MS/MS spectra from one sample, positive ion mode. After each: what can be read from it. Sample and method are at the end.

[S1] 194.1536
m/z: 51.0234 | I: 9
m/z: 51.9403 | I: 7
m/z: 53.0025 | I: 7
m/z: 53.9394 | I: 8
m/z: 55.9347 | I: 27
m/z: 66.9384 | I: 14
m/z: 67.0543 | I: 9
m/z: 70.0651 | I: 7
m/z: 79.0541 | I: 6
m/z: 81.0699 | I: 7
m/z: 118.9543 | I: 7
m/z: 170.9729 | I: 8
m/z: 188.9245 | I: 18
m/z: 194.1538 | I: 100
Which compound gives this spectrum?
Ion formula probably C12H20NO+. It comes off at 9 s.

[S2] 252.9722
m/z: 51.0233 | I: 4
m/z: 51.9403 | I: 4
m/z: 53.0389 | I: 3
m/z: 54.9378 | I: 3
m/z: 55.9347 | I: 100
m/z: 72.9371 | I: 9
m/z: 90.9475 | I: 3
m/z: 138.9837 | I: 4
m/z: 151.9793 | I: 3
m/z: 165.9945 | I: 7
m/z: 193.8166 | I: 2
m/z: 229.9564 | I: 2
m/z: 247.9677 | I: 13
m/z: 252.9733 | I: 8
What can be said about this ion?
Reads as inorganic or metal-containing ion. (p = 0.80). It comes off at 9 s.

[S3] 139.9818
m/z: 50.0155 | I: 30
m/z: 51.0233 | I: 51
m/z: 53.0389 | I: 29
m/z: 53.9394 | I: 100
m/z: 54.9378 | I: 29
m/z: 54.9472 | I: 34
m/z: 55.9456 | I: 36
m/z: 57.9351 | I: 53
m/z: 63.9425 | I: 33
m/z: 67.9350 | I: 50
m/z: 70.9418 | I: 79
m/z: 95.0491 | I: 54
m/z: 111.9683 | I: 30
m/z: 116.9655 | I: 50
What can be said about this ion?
Reads as inorganic or metal-containing ion. (p = 0.65). It comes off at 10 s.

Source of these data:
Species: Homo sapiens
Instrument: Q Exactive
Study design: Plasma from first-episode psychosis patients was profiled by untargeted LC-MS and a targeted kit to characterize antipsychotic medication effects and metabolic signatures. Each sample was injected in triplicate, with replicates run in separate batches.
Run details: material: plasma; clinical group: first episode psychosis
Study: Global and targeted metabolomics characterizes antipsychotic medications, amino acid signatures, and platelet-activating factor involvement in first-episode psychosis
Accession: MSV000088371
